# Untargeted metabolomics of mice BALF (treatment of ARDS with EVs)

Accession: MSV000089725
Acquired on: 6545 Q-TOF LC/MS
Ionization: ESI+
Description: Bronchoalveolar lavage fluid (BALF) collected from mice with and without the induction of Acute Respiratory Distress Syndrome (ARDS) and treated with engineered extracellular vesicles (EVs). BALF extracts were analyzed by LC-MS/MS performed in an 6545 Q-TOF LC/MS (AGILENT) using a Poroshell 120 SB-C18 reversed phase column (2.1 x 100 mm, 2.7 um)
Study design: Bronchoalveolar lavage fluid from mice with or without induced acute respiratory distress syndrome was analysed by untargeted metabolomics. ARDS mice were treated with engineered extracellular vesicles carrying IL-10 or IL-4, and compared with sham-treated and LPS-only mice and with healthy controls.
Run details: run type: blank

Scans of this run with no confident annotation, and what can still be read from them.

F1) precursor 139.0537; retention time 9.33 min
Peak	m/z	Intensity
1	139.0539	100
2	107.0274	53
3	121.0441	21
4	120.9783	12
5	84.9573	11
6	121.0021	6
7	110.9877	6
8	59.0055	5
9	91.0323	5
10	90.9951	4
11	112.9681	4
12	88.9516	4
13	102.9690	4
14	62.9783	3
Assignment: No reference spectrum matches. Ranked ion formulas (unconfirmed): C3H11N2O2S+ (score 0.43, explains 38%). Losses from the precursor: CH4O to 107.0274.

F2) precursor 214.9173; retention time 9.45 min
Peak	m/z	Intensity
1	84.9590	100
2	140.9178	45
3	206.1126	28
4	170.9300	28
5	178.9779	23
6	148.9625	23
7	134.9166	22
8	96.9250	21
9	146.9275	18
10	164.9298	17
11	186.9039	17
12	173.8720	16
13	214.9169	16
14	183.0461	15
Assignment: Reads as inorganic or metal-containing ion. This scan alone may not settle the call. Confidence 0.75.

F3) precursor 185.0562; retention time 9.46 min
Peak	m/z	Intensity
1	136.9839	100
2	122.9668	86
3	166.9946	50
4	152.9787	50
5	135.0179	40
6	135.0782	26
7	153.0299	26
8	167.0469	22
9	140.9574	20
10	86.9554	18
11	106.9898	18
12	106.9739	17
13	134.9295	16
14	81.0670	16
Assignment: Likely formula C7H8N2O4 ([M+H]+, ion C7H9N2O4+). Some main peaks are unassigned, so the spectrum may be mixed.

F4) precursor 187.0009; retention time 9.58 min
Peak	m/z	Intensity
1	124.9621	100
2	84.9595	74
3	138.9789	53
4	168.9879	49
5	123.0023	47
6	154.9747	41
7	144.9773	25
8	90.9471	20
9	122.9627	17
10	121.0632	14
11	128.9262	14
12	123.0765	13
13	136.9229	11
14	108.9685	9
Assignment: Tentative composition C3H8O7P+.

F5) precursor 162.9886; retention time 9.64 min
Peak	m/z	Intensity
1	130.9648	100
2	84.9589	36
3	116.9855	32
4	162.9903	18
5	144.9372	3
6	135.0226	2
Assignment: Reads as inorganic or metal-containing ion. Confidence 0.80.

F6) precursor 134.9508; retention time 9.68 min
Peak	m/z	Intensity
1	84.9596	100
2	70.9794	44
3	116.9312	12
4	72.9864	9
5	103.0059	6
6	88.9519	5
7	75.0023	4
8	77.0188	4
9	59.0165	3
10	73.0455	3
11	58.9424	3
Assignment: Reads as inorganic or metal-containing ion. Confidence 0.80.

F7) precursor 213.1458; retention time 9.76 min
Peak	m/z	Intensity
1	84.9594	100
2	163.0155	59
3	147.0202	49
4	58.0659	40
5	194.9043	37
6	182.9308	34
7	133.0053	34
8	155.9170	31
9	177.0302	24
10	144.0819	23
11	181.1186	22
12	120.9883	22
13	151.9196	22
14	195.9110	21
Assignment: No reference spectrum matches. Formula: undetermined. Losses from the precursor: CH4O to 181.1186.

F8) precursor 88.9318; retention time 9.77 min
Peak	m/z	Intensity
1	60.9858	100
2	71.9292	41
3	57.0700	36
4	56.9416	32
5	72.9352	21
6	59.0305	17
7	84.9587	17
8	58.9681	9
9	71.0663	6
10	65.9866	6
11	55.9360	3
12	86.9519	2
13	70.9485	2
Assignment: Reads as inorganic or metal-containing ion. Confidence 0.80.

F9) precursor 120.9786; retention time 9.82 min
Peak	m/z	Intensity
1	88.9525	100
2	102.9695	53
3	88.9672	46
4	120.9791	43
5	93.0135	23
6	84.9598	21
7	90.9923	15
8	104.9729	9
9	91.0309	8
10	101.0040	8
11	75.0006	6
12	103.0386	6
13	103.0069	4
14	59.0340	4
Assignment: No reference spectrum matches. Formula: undetermined. Losses from the precursor: CH4O to 88.9525.

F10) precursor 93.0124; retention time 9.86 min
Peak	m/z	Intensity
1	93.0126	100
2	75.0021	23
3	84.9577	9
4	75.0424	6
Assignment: Likely formula CH4N2OS ([M+H]+, ion CH5N2OS+). Confidence 0.74.
Ranked candidates for CH4N2OS [M+H]+: hydroxythiourea, NC(=S)NO (0.37); hydroxy carbamimidothioate, N=C(N)SO (0.03); other (0.60)

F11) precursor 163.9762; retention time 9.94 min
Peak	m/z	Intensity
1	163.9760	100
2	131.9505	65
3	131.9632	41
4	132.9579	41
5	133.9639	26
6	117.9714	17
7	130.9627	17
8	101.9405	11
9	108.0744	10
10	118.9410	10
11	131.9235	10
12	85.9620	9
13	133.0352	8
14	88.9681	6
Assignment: Reads as inorganic or metal-containing ion. Confidence 0.80.

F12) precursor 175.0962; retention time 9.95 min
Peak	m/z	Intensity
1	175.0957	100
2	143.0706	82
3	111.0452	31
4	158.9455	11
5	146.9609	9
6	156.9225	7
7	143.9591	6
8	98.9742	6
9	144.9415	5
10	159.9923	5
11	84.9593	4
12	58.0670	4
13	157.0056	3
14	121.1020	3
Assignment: Tentative composition C8H15O4+. Confidence 0.65.
Ranked candidates for C8H14O4 [M+H]+: Dimethyl adipate, COC(=O)CCCCC(=O)OC (0.38); other (0.62)
Peak formulas, by exact mass: 111.0452 = C6H7O2+ (loss of C2H8O2); 143.0706 = C7H11O3+ (loss of CH4O); 175.0957 = C8H15O4+ precursor

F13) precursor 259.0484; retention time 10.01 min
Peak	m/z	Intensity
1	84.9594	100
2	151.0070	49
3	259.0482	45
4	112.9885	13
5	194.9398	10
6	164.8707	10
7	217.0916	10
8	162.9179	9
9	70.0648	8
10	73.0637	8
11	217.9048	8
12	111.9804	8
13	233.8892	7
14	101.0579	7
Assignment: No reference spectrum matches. Formula: undetermined. Losses from the precursor: C6H10O4 to 112.9885.

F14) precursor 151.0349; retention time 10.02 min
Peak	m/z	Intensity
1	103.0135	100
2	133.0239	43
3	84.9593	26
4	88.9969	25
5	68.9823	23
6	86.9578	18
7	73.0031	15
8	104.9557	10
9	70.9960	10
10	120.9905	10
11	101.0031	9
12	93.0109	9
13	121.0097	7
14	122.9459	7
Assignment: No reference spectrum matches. Formula: undetermined. Losses from the precursor: H2O to 133.0239.

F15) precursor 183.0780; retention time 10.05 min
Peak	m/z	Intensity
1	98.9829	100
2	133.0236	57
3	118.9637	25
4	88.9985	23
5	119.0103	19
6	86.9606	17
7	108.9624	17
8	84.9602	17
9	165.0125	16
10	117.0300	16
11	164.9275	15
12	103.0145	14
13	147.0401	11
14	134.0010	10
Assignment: Tentative composition C6H16O4P+. Some main peaks are unassigned, so the spectrum may be mixed.

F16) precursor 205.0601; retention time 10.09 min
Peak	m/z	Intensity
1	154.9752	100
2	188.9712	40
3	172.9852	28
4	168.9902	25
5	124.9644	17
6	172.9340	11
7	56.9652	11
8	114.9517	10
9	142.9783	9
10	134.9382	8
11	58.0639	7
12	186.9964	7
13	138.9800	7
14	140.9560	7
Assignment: Likely calcium adduct ion: CaC4H16NO4Na+. Confidence 0.58.

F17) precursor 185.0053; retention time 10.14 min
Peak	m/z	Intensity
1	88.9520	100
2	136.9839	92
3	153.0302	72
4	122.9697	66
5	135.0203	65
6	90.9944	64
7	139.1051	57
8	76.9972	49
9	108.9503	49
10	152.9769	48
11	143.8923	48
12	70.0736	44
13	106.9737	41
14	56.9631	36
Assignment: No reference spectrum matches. Formula: undetermined.

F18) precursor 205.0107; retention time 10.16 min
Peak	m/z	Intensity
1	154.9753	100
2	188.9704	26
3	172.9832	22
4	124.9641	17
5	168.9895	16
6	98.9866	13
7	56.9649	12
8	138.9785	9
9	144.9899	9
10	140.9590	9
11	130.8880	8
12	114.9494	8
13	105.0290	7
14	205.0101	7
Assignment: Reads as inorganic or metal-containing ion. Confidence 0.80.

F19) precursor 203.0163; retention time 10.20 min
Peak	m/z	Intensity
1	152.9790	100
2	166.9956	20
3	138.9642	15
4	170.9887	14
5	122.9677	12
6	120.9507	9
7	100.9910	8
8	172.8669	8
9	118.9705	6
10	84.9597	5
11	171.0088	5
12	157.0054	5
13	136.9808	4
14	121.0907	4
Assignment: Reads as inorganic or metal-containing ion. Confidence 0.80.

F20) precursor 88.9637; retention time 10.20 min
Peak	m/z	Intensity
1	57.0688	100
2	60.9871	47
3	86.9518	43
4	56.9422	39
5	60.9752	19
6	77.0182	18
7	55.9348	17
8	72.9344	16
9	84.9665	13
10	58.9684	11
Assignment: Reads as inorganic or metal-containing ion. Confidence 0.80.

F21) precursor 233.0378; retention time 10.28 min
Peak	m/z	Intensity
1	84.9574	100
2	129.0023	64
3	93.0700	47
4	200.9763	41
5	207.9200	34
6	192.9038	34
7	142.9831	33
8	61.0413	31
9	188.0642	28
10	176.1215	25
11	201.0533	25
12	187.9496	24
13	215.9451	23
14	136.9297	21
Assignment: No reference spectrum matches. Formula: undetermined.

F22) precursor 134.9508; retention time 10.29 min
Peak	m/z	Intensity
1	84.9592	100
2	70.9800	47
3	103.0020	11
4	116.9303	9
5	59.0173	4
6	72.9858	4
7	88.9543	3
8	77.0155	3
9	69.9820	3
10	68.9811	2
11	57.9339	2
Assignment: Reads as inorganic or metal-containing ion. Confidence 0.80.

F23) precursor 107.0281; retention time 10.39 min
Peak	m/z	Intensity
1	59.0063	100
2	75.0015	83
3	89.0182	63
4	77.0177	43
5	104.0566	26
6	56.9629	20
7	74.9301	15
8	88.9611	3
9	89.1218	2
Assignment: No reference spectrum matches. Formula: undetermined. Losses from the precursor: H2O to 89.0182, CH2O to 77.0177, CH4O to 75.0015.

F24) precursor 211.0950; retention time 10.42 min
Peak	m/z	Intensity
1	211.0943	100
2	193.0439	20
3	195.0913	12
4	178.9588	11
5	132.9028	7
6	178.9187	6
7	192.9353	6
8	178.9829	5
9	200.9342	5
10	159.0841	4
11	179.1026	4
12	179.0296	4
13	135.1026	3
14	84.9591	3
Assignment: Tentative composition C9H16NaO4+. This ion alone may not settle the call.

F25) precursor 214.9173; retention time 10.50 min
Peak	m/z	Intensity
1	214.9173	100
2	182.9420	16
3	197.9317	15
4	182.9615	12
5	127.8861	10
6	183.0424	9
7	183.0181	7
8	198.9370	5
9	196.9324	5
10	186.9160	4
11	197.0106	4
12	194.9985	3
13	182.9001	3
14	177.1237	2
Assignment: Reads as inorganic or metal-containing ion. This scan alone may not settle the call. Confidence 0.56.

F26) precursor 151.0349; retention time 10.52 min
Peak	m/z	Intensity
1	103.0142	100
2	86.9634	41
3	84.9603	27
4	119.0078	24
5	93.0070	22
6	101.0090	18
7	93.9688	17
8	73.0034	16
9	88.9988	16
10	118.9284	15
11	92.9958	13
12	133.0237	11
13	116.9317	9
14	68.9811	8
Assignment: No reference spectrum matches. Formula: undetermined. Losses from the precursor: H2O to 133.0237, CH4O to 119.0078.

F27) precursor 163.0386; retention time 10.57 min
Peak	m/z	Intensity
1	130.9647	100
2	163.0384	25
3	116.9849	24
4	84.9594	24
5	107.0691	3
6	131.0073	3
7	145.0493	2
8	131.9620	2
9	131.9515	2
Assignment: Reads as inorganic or metal-containing ion. Confidence 0.80.

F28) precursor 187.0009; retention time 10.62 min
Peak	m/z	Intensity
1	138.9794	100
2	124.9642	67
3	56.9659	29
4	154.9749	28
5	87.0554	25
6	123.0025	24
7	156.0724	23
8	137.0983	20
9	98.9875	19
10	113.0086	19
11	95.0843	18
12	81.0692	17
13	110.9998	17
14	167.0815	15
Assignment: Likely formula C3H7O7P ([M+H]+, ion C3H8O7P+).

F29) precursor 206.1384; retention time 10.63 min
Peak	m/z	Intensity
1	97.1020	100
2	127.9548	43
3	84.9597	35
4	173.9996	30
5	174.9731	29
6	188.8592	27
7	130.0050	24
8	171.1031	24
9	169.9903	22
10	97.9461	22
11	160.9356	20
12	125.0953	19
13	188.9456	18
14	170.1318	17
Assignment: Tentative composition C9H20NO4+. Some main peaks are unassigned, so the spectrum may be mixed.
